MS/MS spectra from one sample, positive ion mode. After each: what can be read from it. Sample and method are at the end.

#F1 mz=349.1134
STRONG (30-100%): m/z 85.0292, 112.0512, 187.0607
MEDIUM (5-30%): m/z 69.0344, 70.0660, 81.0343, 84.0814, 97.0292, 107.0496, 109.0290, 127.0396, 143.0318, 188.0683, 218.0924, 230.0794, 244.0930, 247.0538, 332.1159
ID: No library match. No formula scored well. Losses from the precursor: C6H10O5 to 187.0607. Low-mass fragments fit 127.0396 C6H7O3+, 112.0512 C4H6N3O+, 109.0290 C6H5O2+, 107.0496 C7H7O+, 97.0292 C5H5O2+, 85.0292 C4H5O2+, 84.0814 C5H10N+, 81.0343 C5H5O+. Retention 2.1 min.

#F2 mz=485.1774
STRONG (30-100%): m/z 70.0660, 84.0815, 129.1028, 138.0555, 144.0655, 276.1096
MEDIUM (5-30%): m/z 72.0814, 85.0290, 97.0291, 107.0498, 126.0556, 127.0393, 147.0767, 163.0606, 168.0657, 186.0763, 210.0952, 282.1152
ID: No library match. No formula scored well. Low-mass fragments fit 147.0767 C5H11N2O3+, 138.0555 C7H8NO2+, 129.1028 C6H13N2O+, 127.0393 C6H7O3+, 126.0556 C6H8NO2+, 107.0498 C7H7O+, 97.0291 C5H5O2+, 85.0290 C4H5O2+, 84.0815 C5H10N+, 72.0814 C4H10N+. Retention 2.1 min.

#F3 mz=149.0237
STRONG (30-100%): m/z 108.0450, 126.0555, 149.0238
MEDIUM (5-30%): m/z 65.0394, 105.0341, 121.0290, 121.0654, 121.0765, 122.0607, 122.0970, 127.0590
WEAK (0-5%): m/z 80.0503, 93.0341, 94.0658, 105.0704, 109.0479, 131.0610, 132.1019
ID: Ion formula C8H5O3+; adduct and structure open. Possibly formed in the source. Retention 2.1 min.

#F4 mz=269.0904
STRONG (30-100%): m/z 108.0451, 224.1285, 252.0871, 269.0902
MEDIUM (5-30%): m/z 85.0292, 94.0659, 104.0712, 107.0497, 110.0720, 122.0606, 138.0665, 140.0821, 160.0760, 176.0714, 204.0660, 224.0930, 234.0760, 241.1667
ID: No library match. No formula scored well. Low-mass fragments fit 140.0821 C6H10N3O+, 138.0665 C6H8N3O+, 122.0606 C7H8NO+, 110.0720 C5H8N3+, 108.0451 C6H6NO+, 107.0497 C7H7O+, 104.0712 C4H10NO2+, 94.0659 C6H8N+, 85.0292 C4H5O2+. Retention 2.1 min.

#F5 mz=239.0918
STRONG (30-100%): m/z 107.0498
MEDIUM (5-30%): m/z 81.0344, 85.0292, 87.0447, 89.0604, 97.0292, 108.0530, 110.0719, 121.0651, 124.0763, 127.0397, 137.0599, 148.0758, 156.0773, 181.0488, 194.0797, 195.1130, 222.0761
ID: Ion formula probably C12H15O5+. Estimated probability 0.86. Retention 2.1 min.
Peaks: 137.0599 C8H9O2+ (C4H6O3 lost) | 127.0397 C6H7O3+ (C6H8O2 lost) | 121.0651 C8H9O+ (C4H6O4 lost) | 107.0498 C7H7O+ (C5H8O4 lost) | 97.0292 C5H5O2+ (C7H10O3 lost) | 89.0604 C4H9O2+ (C8H6O3 lost) | 87.0447 C4H7O2+ (C8H8O3 lost) | 85.0292 C4H5O2+ (C8H10O3 lost) | 81.0344 C5H5O+ (C7H10O4 lost)

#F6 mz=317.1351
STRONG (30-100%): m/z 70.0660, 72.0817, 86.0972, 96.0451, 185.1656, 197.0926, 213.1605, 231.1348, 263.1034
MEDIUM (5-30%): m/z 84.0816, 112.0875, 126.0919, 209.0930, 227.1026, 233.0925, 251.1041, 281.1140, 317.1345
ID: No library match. Formula candidates: C13H21N2O7+ 0.57. The first would be C13H20N2O7 as [M+H]+. Assuming C13H21N2O7+: fragments: 281.1140 C13H17N2O5+, 263.1034 C13H15N2O4+, 251.1041 C12H15N2O4+, 233.0925 C12H13N2O3+, 231.1348 C10H19N2O4+, 209.0930 C10H13N2O3+, 197.0926 C9H13N2O3+, 185.1656 C10H21N2O+, 126.0919 C7H12NO+, 96.0451 C5H6NO+, 86.0972 C5H12N+, 84.0816 C5H10N+, 72.0817 C4H10N+, 70.0660 C4H8N+. Losses from the precursor: 2 H2O to 281.1140, 3 H2O to 263.1034, C3H2O3 to 231.1348. Retention 2.1 min.

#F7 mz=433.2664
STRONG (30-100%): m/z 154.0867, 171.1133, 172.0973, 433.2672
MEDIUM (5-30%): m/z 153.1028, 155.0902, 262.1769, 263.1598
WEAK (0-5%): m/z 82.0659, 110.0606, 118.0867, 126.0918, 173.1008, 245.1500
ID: Ion formula probably C19H37N4O7+. Estimated probability 0.53. Retention 2.1 min.
Peaks: 433.2672 precursor | 262.1769 C11H24N3O4+ (C8H13NO3 lost) | 172.0973 C8H14NO3+ | 171.1133 C8H15N2O2+ | 154.0867 C8H12NO2+ | 153.1028 C8H13N2O+ | 126.0918 C7H12NO+ | 110.0606 C6H8NO+ | 82.0659 C5H8N+

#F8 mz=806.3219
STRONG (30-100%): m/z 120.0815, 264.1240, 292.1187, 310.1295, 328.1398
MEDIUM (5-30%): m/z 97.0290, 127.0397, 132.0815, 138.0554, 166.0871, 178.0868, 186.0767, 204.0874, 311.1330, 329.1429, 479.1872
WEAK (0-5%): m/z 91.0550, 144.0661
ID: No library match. No formula scored well. Low-mass fragments fit 166.0871 C9H12NO2+, 138.0554 C7H8NO2+, 132.0815 C9H10N+, 127.0397 C6H7O3+, 120.0815 C8H10N+, 97.0290 C5H5O2+. Retention 2.2 min.

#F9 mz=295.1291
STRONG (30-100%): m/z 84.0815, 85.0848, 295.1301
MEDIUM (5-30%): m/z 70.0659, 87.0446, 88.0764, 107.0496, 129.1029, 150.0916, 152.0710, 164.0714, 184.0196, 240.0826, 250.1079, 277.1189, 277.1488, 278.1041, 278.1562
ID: Ion formula probably C14H19N2O5+. This scan alone may not settle the call. Estimated probability 0.75. Retention 2.2 min.
Peaks: 295.1301 precursor | 278.1041 C14H16NO5+ (NH3 lost) | 277.1189 C14H17N2O4+ (H2O lost) | 250.1079 C13H16NO4+ (CH3NO lost) | 164.0714 C9H10NO2+ (C5H9NO3 lost) | 152.0710 C8H10NO2+ (C6H9NO3 lost) | 150.0916 C9H12NO+ (C5H7NO4 lost) | 129.1029 C6H13N2O+ (C8H6O4 lost) | 107.0496 C7H7O+ (C7H12N2O4 lost) | 88.0764 C4H10NO+ | 87.0446 C4H7O2+ | 84.0815 C5H10N+ | 70.0659 C4H8N+

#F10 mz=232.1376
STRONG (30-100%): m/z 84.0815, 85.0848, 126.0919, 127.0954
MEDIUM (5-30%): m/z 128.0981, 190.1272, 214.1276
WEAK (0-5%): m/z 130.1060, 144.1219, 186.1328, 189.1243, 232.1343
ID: Ion formula C10H19N2O4+; adduct and structure open. The selected precursor is its M+1 isotope peak. Retention 2.2 min.

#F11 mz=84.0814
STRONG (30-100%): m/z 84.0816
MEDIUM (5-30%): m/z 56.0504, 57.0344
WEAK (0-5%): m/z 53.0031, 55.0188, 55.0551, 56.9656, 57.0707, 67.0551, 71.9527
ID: Likely formula C5H9N ([M+H]+, ion C5H10N+). Estimated probability 0.71. Retention 2.2 min.
Peaks: 84.0816 precursor | 67.0551 C5H7+ (NH3 lost) | 57.0707 C4H9+ (HCN lost) | 56.0504 C3H6N+ (C2H4 lost) | 55.0551 C4H7+ (CH3N lost)
Chance of each structure for C5H9N [M+H]+: 0.18 Pentanenitrile, CCCCC#N | 0.04 2-methyl-3-methylideneazetidine, C=C1CNC1C | 0.78 something else

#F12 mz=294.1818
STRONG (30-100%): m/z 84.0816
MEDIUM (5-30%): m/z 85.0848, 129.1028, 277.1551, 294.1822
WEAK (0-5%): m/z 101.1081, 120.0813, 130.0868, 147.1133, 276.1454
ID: [M+H]+ of C15H23N3O3; a weak lead is Lysylphenylalanine, NCCCCC(N)C(=O)NC(Cc1ccccc1)C(=O)O or something close to it. Class: Carboxylic acids and derivatives. Estimated probability 0.58. Retention 2.2 min.
Peaks: 294.1822 precursor | 147.1133 C6H15N2O2+ (C9H9NO lost) | 129.1028 C6H13N2O+ (C9H11NO2 lost) | 84.0816 C5H10N+
Chance of each structure for C15H23N3O3 [M+H]+: 0.58 Lysylphenylalanine, NCCCCC(N)C(=O)NC(Cc1ccccc1)C(=O)O | 0.06 phenylalanyllysine, NCCCCC(NC(=O)C(N)Cc1ccccc1)C(=O)O | 0.36 something else

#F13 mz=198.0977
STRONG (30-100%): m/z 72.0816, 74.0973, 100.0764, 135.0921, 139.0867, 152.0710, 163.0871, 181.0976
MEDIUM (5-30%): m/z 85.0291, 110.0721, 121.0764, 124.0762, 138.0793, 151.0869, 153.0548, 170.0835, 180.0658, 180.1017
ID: Ion formula probably C6H16NO6+. This spectrum alone may not be enough to confirm it. Much of the strong signal is not assigned to this ion. Retention 2.2 min.

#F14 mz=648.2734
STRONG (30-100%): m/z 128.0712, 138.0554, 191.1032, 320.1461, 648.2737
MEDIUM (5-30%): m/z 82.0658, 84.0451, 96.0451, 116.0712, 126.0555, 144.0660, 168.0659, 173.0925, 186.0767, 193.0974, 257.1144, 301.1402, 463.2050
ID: Likely formula C26H41N5O14 ([M+H]+, ion C26H42N5O14+). Estimated probability 0.79. Retention 2.2 min.
Peaks: 648.2737 precursor | 320.1461 C12H22N3O7+ | 301.1402 C13H21N2O6+ | 257.1144 C11H17N2O5+ | 193.0974 C10H13N2O2+ | 191.1032 C7H15N2O4+ | 186.0767 C8H12NO4+ | 173.0925 C7H13N2O3+ | 168.0659 C8H10NO3+ | 144.0660 C6H10NO3+ | 138.0554 C7H8NO2+ | 128.0712 C6H10NO2+ | 126.0555 C6H8NO2+ | 116.0712 C5H10NO2+ | 96.0451 C5H6NO+ | 84.0451 C4H6NO+ | 82.0658 C5H8N+
Chance of each structure: 0.21 CC(=O)NC1C2OCC(O2)C(O)C1OC(C)C(=O)NC(C)C(=O)NC(CCC(=O)NC(CCCC(N)C(=O)O)C(=O)O)C(=O)O as [M+H]+ | 0.13 CC(=O)NC1C(O)OC(CO)C(O)C1OC(C)C(=O)NC(C)C(=O)NC(CCC(=O)NC(CCCC(N)C(=O)O)C(=O)O)C(=O)O as [M+H-H2O]+ | 0.66 something else

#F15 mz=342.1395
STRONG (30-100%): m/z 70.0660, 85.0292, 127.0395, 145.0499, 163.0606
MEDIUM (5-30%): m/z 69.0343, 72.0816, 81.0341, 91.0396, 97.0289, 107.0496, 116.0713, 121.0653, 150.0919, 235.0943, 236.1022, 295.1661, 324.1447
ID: Ion formula probably C12H24NO10+. This scan alone may not settle the call. Estimated probability 0.87. Retention 2.2 min.
Peaks: 163.0606 C6H11O5+ (C6H13NO5 lost) | 150.0919 C9H12NO+ (C3H12O9 lost) | 145.0499 C6H9O4+ (C6H15NO6 lost) | 127.0395 C6H7O3+ | 121.0653 C8H9O+ | 107.0496 C7H7O+ | 97.0289 C5H5O2+ | 91.0396 C3H7O3+ | 85.0292 C4H5O2+ | 81.0341 C5H5O+ | 69.0343 C4H5O+

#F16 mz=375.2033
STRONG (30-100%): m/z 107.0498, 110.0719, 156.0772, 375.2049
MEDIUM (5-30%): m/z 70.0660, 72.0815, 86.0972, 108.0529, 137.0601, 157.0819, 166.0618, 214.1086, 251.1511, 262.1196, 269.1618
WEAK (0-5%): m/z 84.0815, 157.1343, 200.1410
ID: Ion formula probably C19H27N4O4+. Estimated probability 0.53. Retention 2.2 min.
Peaks: 375.2049 precursor | 269.1618 C12H21N4O3+ (C7H6O lost) | 262.1196 C13H16N3O3+ (C6H11NO lost) | 251.1511 C12H19N4O2+ (C7H8O2 lost) | 214.1086 C10H16NO4+ (C9H11N3 lost) | 200.1410 C9H18N3O2+ (C10H9NO2 lost) | 166.0618 C7H8N3O2+ | 156.0772 C6H10N3O2+ | 137.0601 C8H9O2+ | 110.0719 C5H8N3+ | 107.0498 C7H7O+ | 86.0972 C5H12N+ | 84.0815 C5H10N+ | 72.0815 C4H10N+ | 70.0660 C4H8N+

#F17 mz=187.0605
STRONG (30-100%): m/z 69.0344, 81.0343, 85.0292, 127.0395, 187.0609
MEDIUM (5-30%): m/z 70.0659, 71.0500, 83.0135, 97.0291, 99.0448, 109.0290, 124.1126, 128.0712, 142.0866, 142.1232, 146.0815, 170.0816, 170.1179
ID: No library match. No formula scored well. Losses from the precursor: C2H4O2 to 127.0395. Low-mass fragments fit 127.0395 C6H7O3+, 109.0290 C6H5O2+, 99.0448 C5H7O2+, 97.0291 C5H5O2+, 85.0292 C4H5O2+, 83.0135 C4H3O2+, 81.0343 C5H5O+. Retention 2.2 min.

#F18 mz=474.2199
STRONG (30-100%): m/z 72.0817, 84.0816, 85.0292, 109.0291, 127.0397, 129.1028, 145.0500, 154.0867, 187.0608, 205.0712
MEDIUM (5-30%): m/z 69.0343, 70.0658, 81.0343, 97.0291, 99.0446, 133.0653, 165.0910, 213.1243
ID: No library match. Formula candidates: C19H32N5O9+ 0.09. Low-mass fragments fit 154.0867 C8H12NO2+, 145.0500 C6H9O4+, 129.1028 C6H13N2O+, 127.0397 C6H7O3+, 109.0291 C6H5O2+, 99.0446 C5H7O2+, 97.0291 C5H5O2+, 85.0292 C4H5O2+, 84.0816 C5H10N+, 81.0343 C5H5O+, 70.0658 C4H8N+, 69.0343 C4H5O+. Retention 2.2 min.

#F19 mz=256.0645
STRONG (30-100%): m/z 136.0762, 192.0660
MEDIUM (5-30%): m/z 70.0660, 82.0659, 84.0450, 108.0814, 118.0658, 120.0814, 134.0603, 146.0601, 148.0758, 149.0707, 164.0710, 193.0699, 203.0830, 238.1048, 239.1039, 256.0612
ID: Ion formula probably C11H14NO4S+. This spectrum alone may not be enough to confirm it. Estimated probability 0.52. Retention 2.2 min.
Peaks: 192.0660 C10H10NO3+ (CH4OS lost) | 164.0710 C9H10NO2+ (C2H4O2S lost) | 148.0758 C9H10NO+ (C2H4O3S lost) | 146.0601 C9H8NO+ (C2H6O3S lost) | 136.0762 C8H10NO+ (C3H4O3S lost) | 134.0603 C8H8NO+ (C3H6O3S lost) | 120.0814 C8H10N+ (C3H4O4S lost) | 118.0658 C8H8N+ (C3H6O4S lost) | 108.0814 C7H10N+ (C4H4O4S lost) | 84.0450 C4H6NO+ (C7H8O3S lost) | 82.0659 C5H8N+ (C6H6O4S lost) | 70.0660 C4H8N+ (C7H6O4S lost)

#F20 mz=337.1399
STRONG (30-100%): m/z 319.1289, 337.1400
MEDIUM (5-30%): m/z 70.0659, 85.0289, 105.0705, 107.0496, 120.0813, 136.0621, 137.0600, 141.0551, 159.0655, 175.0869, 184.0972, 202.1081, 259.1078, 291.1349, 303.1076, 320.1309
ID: Likely formula C16H20N2O6 ([M+H]+, ion C16H21N2O6+). This scan alone may not settle the call. Estimated probability 0.74. Retention 2.2 min.
Peaks: 337.1400 precursor | 291.1349 C15H19N2O4+ (CH2O2 lost) | 202.1081 C9H16NO4+ (C7H5NO2 lost) | 184.0972 C9H14NO3+ (C7H7NO3 lost) | 175.0869 C10H11N2O+ (C6H10O5 lost) | 159.0655 C7H11O4+ (C9H10N2O2 lost) | 141.0551 C7H9O3+ (C9H12N2O3 lost) | 137.0600 C8H9O2+ | 136.0621 C4H10NO4+ | 120.0813 C8H10N+ | 107.0496 C7H7O+ | 105.0705 C8H9+ | 85.0289 C4H5O2+ | 70.0659 C4H8N+

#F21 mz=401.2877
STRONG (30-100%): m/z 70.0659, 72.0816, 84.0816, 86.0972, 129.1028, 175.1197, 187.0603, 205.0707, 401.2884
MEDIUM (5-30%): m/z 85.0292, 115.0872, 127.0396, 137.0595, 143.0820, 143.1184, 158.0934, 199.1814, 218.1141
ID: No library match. Formula candidates: C18H37N6O4+ 0.72. The first would be C18H36N6O4 as [M+H]+. Assuming C18H37N6O4+: main product ions: 218.1141 C8H16N3O4+, 199.1814 C11H23N2O+, 175.1197 C6H15N4O2+, 158.0934 C6H12N3O2+, 143.1184 C7H15N2O+, 143.0820 C6H11N2O2+, 137.0595 C8H9O2+, 129.1028 C6H13N2O+, 127.0396 C6H7O3+, 115.0872 C5H11N2O+, 86.0972 C5H12N+, 85.0292 C4H5O2+, 84.0816 C5H10N+, 72.0816 C4H10N+, 70.0659 C4H8N+. Retention 2.2 min.

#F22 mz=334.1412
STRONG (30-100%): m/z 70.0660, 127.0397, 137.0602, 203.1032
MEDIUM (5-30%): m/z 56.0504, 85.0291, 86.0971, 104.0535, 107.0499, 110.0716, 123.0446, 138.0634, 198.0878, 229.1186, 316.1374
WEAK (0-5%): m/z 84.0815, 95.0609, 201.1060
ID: Ion formula probably C16H20N3O5+. This spectrum alone may not be enough to confirm it. Estimated probability 0.58. Retention 2.3 min.
Peaks: 229.1186 C10H17N2O4+ (C6H3NO lost) | 203.1032 C8H15N2O4+ (C8H5NO lost) | 198.0878 C8H12N3O3+ (C8H8O2 lost) | 137.0602 C8H9O2+ (C8H11N3O3 lost) | 127.0397 C6H7O3+ | 123.0446 C7H7O2+ | 110.0716 C5H8N3+ | 107.0499 C7H7O+ | 95.0609 C5H7N2+ | 86.0971 C5H12N+ | 85.0291 C4H5O2+ | 84.0815 C5H10N+ | 70.0660 C4H8N+ | 56.0504 C3H6N+

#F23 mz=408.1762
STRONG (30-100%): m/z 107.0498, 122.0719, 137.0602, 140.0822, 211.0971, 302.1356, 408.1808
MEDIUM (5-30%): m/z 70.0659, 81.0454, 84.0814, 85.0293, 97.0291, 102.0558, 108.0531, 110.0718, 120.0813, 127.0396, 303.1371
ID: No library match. No formula scored well. Low-mass fragments fit 140.0822 C6H10N3O+, 127.0396 C6H7O3+, 122.0719 C6H8N3+, 120.0813 C8H10N+, 110.0718 C5H8N3+, 107.0498 C7H7O+, 102.0558 C4H8NO2+, 97.0291 C5H5O2+, 85.0293 C4H5O2+, 84.0814 C5H10N+, 81.0454 C4H5N2+, 70.0659 C4H8N+. Retention 2.3 min.

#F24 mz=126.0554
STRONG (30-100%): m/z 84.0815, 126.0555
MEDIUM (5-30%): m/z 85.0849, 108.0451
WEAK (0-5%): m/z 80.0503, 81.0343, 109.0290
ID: Likely formula C6H7NO2 ([M+H]+, ion C6H8NO2+). Much of the strong signal is not assigned to this ion. Retention 2.3 min.

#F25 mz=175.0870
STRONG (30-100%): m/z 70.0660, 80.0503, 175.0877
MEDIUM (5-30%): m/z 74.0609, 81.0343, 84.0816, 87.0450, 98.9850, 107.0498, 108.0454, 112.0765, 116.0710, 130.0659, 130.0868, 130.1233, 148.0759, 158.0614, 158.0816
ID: Ion formula C10H11N2O+; adduct and structure open. Retention 2.3 min.

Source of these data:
Organism: Cyrtopodium glutiniferum
MS platform: Q Exactive Plus
Preparation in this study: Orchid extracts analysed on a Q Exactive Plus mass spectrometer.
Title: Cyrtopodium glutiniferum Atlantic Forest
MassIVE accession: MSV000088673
